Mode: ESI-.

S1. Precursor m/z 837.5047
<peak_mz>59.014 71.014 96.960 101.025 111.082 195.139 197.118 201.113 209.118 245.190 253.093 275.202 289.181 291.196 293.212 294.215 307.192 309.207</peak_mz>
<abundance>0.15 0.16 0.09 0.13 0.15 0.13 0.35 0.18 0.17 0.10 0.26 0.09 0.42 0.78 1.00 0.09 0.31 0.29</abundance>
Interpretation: Fragments with one fitting formula: 111.082 C7H11O-, 101.025 C4H5O3-, 71.014 C3H3O2-, 59.014 C2H3O2-. Collision energy 27.5.

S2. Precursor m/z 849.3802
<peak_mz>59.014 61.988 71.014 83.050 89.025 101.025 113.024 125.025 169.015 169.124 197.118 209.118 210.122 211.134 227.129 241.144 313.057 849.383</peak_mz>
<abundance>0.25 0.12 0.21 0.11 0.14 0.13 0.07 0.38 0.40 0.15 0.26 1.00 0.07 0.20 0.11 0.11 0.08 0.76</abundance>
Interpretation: Fragments with one fitting formula: 169.124 C10H17O2-, 125.025 C6H5O3-, 113.024 C5H5O3-, 101.025 C4H5O3-, 89.025 C3H5O3-, 83.050 C5H7O-, 71.014 C3H3O2-, 59.014 C2H3O2-. Collision energy 27.5.

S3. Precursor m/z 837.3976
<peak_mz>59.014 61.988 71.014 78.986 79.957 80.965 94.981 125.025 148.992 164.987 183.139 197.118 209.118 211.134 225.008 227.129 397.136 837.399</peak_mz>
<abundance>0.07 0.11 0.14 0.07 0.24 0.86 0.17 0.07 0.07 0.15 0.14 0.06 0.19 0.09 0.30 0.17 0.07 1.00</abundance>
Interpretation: Fragments with one fitting formula: 125.025 C6H5O3-, 71.014 C3H3O2-, 59.014 C2H3O2-. Collision energy 27.5.

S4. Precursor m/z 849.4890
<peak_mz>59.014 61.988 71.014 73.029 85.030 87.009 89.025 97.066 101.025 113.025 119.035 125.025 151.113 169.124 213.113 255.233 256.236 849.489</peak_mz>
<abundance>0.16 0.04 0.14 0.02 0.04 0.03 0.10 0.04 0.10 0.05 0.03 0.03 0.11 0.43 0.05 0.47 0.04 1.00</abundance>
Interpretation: Fragments with one fitting formula: 169.124 C10H17O2-, 151.113 C10H15O-, 125.025 C6H5O3-, 119.035 C4H7O4-, 113.025 C5H5O3-, 101.025 C4H5O3-, 97.066 C6H9O-, 89.025 C3H5O3-, 87.009 C3H3O3-, 85.030 C4H5O2-, 73.029 C3H5O2-, 71.014 C3H3O2-, 59.014 C2H3O2-. Possible markers: 89.025 (lactate). Collision energy 27.5.

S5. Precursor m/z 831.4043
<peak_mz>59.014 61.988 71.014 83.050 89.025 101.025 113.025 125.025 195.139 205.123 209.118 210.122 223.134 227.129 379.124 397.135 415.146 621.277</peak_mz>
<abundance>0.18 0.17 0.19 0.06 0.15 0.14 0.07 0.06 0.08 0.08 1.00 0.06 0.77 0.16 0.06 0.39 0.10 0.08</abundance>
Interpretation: Fragments with one fitting formula: 125.025 C6H5O3-, 113.025 C5H5O3-, 101.025 C4H5O3-, 89.025 C3H5O3-, 83.050 C5H7O-, 71.014 C3H3O2-, 59.014 C2H3O2-. Possible markers: 89.025 (lactate). Collision energy 27.5.

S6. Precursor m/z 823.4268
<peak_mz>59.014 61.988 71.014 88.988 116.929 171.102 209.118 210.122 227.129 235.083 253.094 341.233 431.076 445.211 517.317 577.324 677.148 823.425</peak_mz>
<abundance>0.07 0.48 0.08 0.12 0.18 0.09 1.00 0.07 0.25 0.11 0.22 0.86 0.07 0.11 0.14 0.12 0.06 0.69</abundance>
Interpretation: Fragments with one fitting formula: 71.014 C3H3O2-, 59.014 C2H3O2-. Collision energy 27.5.

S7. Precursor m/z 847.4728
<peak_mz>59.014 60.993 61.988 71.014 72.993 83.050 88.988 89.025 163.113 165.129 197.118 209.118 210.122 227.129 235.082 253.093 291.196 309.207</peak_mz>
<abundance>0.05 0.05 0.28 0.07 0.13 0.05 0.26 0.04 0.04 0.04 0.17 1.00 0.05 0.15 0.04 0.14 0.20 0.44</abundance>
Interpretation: Ion formula probably C42H71O17-. (p = 0.76). Collision energy 27.5.
Peaks: m/z 309.207 C18H29O4- | m/z 291.196 C18H27O3- | m/z 253.093 C9H17O8- | m/z 235.082 C9H15O7- | m/z 227.129 C12H19O4- | m/z 209.118 C12H17O3- | m/z 197.118 C11H17O3- | m/z 88.988 C2HO4- | m/z 83.050 C5H7O- | m/z 72.993 C2HO3- | m/z 71.014 C3H3O2- | m/z 60.993 CHO3- | m/z 59.014 C2H3O2-

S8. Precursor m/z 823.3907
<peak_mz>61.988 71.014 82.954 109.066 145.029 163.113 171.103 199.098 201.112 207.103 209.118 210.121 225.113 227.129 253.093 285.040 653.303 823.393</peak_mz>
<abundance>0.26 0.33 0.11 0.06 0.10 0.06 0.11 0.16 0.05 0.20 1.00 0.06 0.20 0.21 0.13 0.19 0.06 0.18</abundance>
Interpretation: Fragments with one fitting formula: 171.103 C9H15O3-, 163.113 C11H15O-, 109.066 C7H9O-, 71.014 C3H3O2-. Collision energy 27.5.

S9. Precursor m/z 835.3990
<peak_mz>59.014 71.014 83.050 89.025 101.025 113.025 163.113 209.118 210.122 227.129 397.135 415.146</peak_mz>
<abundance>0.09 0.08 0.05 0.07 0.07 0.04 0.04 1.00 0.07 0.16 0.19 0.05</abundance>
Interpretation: Fragments with one fitting formula: 101.025 C4H5O3-, 89.025 C3H5O3-, 83.050 C5H7O-, 71.014 C3H3O2-, 59.014 C2H3O2-. Collision energy 27.5.

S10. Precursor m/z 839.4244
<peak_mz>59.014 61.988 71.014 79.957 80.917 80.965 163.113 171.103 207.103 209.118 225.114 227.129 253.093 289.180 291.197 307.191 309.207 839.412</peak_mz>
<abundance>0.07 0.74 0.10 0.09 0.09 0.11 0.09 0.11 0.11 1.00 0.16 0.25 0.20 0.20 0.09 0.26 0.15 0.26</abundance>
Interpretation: Fragments with one fitting formula: 171.103 C9H15O3-, 163.113 C11H15O-, 71.014 C3H3O2-, 59.014 C2H3O2-. Collision energy 27.5.

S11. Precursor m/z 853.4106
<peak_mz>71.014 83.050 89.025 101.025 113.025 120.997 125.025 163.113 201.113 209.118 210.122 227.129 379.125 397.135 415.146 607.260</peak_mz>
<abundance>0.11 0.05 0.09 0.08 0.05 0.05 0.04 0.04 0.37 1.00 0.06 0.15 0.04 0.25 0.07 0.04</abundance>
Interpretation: Ion formula probably C39H65O20-. (p = 0.58). Collision energy 27.5.
Peaks: m/z 415.146 C15H27O13- | m/z 397.135 C15H25O12- | m/z 227.129 C12H19O4- | m/z 209.118 C12H17O3- | m/z 201.113 C10H17O4- | m/z 163.113 C11H15O- | m/z 125.025 C6H5O3- | m/z 113.025 C5H5O3- | m/z 101.025 C4H5O3- | m/z 89.025 C3H5O3- | m/z 83.050 C5H7O- | m/z 71.014 C3H3O2-

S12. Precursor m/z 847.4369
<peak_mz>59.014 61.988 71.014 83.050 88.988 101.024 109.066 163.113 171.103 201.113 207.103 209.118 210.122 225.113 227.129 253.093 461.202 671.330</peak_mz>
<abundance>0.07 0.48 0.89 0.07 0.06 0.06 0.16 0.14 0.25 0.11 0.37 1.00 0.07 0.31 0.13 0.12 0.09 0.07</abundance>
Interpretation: Fragments with one fitting formula: 171.103 C9H15O3-, 163.113 C11H15O-, 109.066 C7H9O-, 101.024 C4H5O3-, 83.050 C5H7O-, 71.014 C3H3O2-, 59.014 C2H3O2-. Collision energy 27.5.

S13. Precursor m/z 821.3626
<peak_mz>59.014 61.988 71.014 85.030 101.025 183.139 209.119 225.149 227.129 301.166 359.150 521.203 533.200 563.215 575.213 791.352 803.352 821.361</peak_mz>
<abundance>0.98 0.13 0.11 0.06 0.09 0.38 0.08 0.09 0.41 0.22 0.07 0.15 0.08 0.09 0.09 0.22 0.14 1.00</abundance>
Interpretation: Losses from the precursor: H2O to 803.352. Fragments with one fitting formula: 101.025 C4H5O3-, 85.030 C4H5O2-, 71.014 C3H3O2-, 59.014 C2H3O2-. Collision energy 27.5.

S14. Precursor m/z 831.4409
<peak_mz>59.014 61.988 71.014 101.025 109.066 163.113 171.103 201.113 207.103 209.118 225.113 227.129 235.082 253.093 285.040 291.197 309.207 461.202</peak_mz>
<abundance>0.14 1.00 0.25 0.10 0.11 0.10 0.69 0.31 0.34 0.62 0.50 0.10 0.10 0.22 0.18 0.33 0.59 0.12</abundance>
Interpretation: Fragments with one fitting formula: 171.103 C9H15O3-, 163.113 C11H15O-, 109.066 C7H9O-, 101.025 C4H5O3-, 71.014 C3H3O2-, 59.014 C2H3O2-. Collision energy 27.5.

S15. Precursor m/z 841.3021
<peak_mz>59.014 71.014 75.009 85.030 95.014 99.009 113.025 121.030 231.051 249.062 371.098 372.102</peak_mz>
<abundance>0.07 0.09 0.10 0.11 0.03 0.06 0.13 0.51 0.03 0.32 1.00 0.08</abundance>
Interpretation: Fragments with one fitting formula: 113.025 C5H5O3-, 99.009 C4H3O3-, 85.030 C4H5O2-, 75.009 C2H3O3-, 71.014 C3H3O2-, 59.014 C2H3O2-. Collision energy 27.5.

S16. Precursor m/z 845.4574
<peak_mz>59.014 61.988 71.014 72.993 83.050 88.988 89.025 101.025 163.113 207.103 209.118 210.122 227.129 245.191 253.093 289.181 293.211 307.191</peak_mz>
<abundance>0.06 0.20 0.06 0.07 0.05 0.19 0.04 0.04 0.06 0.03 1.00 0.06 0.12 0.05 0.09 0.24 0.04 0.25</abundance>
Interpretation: Fragments with one fitting formula: 163.113 C11H15O-, 72.993 C2HO3-, 71.014 C3H3O2-, 59.014 C2H3O2-. Collision energy 27.5.

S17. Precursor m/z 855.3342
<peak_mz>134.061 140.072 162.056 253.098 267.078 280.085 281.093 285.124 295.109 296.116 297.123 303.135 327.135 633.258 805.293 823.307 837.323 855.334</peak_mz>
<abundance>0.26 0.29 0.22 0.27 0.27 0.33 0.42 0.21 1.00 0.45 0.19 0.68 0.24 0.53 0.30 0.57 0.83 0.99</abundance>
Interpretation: Fragments with one fitting formula: 140.072 C7H10NO2-. Collision energy 27.5.

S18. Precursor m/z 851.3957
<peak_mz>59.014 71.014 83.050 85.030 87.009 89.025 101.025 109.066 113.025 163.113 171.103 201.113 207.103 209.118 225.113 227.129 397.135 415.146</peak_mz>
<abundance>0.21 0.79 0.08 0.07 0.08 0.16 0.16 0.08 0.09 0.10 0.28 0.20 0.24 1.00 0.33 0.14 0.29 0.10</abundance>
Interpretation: Fragments with one fitting formula: 171.103 C9H15O3-, 163.113 C11H15O-, 113.025 C5H5O3-, 109.066 C7H9O-, 101.025 C4H5O3-, 89.025 C3H5O3-, 87.009 C3H3O3-, 85.030 C4H5O2-, 83.050 C5H7O-, 71.014 C3H3O2-, 59.014 C2H3O2-. Possible markers: 89.025 (lactate). Collision energy 27.5.

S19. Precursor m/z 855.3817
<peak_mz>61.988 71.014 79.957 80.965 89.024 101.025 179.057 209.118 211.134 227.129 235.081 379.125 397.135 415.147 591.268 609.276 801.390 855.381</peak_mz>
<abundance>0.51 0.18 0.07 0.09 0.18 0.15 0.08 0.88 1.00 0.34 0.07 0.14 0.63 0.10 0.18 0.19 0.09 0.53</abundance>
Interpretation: Fragments with one fitting formula: 101.025 C4H5O3-, 89.024 C3H5O3-, 71.014 C3H3O2-. Possible markers: 89.024 (lactate). Collision energy 27.5.

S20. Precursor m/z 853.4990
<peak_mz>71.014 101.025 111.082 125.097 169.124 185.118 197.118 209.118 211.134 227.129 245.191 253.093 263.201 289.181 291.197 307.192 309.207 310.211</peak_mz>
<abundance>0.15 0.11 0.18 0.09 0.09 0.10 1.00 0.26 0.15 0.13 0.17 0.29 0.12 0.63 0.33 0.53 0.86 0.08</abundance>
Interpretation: Fragments with one fitting formula: 169.124 C10H17O2-, 125.097 C8H13O-, 111.082 C7H11O-, 101.025 C4H5O3-, 71.014 C3H3O2-. Collision energy 27.5.

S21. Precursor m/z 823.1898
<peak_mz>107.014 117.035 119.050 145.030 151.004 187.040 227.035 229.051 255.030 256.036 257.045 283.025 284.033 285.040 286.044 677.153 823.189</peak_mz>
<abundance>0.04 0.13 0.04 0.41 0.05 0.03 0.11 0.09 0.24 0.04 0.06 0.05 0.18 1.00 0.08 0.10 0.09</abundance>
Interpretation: [M-H]- of C43H36O17; a weak lead is CC(=O)OC1C(COC(=O)C=Cc2ccc(O)cc2)OC(Oc2c(-c3ccc(O)cc3)oc3cc(O)cc(O)c3c2=O)C(OC(=O)C=Cc2ccc(O)cc2)C1OC(C)=O or something close to it. (p = 0.52). Collision energy 27.5.
Structure candidates for C43H36O17 [M-H]-, most likely first: CC(=O)OC1C(COC(=O)C=Cc2ccc(O)cc2)OC(Oc2c(-c3ccc(O)cc3)oc3cc(O)cc(O)c3c2=O)C(OC(=O)C=Cc2ccc(O)cc2)C1OC(C)=O: 22% | CC(=O)OCC1OC(Oc2c(-c3ccc(O)cc3)oc3cc(O)cc(O)c3c2=O)C(OC(=O)C=Cc2ccc(O)cc2)C(OC(C)=O)C1OC(=O)C=Cc1ccc(O)cc1: 11% | CC(=O)OC1C(Oc2c(-c3ccc(O)cc3)oc3cc(O)cc(O)c3c2=O)OC(COC(=O)C=Cc2ccc(O)cc2)C(OC(=O)C=Cc2ccc(O)cc2)C1OC(C)=O: 9% | none of these: 58%
Peaks: m/z 823.189 C43H35O17- (precursor) | m/z 677.153 C34H29O15- | m/z 285.040 C15H9O6- | m/z 284.033 C15H8O6-• | m/z 257.045 C14H9O5- | m/z 229.051 C13H9O4- | m/z 227.035 C13H7O4- | m/z 145.030 C9H5O2- | m/z 119.050 C8H7O- | m/z 117.035 C8H5O-

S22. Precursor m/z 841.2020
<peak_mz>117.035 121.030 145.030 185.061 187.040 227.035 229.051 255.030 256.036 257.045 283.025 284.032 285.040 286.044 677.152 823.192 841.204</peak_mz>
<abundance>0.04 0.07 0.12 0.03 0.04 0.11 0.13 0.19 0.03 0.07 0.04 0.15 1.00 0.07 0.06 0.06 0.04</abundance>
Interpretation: Ion formula probably C36H41O23-. (p = 0.50). Collision energy 27.5.
Peaks: m/z 841.204 C36H41O23- (precursor) | m/z 823.192 C36H39O22- loss of H2O | m/z 677.152 C34H29O15- | m/z 285.040 C15H9O6- | m/z 284.032 C15H8O6-• | m/z 257.045 C14H9O5- | m/z 229.051 C13H9O4- | m/z 227.035 C13H7O4- | m/z 145.030 C9H5O2- | m/z 121.030 C7H5O2- | m/z 117.035 C8H5O-

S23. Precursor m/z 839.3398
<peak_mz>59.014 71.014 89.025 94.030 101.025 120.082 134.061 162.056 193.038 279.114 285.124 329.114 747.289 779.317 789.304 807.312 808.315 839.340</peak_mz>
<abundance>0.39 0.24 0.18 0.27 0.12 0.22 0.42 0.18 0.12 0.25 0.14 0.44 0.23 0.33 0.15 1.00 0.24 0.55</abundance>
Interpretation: Fragments with one fitting formula: 120.082 C8H10N-, 101.025 C4H5O3-, 94.030 C5H4NO-, 89.025 C3H5O3-, 71.014 C3H3O2-, 59.014 C2H3O2-. Possible markers: 89.025 (lactate). Collision energy 27.5.

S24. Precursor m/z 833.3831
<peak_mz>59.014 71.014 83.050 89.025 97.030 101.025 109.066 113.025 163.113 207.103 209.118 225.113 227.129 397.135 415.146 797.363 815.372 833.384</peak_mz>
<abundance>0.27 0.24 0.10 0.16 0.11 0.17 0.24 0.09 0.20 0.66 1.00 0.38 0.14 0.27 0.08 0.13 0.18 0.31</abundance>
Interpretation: Ion formula probably C39H61O19-. (p = 0.56). Collision energy 27.5.
Peaks: m/z 833.384 C39H61O19- (precursor) | m/z 815.372 C39H59O18- loss of H2O | m/z 797.363 C39H57O17- loss of 2 H2O | m/z 415.146 C15H27O13- | m/z 397.135 C15H25O12- | m/z 227.129 C12H19O4- | m/z 225.113 C12H17O4- | m/z 209.118 C12H17O3- | m/z 207.103 C12H15O3- | m/z 163.113 C11H15O- | m/z 113.025 C5H5O3- | m/z 109.066 C7H9O- | m/z 101.025 C4H5O3- | m/z 97.030 C5H5O2- | m/z 89.025 C3H5O3- | m/z 83.050 C5H7O- | m/z 71.014 C3H3O2- | m/z 59.014 C2H3O2-

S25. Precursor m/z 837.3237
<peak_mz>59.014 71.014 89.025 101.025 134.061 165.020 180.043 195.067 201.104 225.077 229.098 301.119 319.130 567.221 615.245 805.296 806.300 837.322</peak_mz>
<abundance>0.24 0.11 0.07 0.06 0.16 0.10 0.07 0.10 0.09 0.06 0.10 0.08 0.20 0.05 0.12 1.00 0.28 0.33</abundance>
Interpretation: Fragments with one fitting formula: 101.025 C4H5O3-, 89.025 C3H5O3-, 71.014 C3H3O2-, 59.014 C2H3O2-. Collision energy 27.5.

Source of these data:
Source given for the study: Quercus aliena var. acutiserrata
Instrument: Q Exactive
Title: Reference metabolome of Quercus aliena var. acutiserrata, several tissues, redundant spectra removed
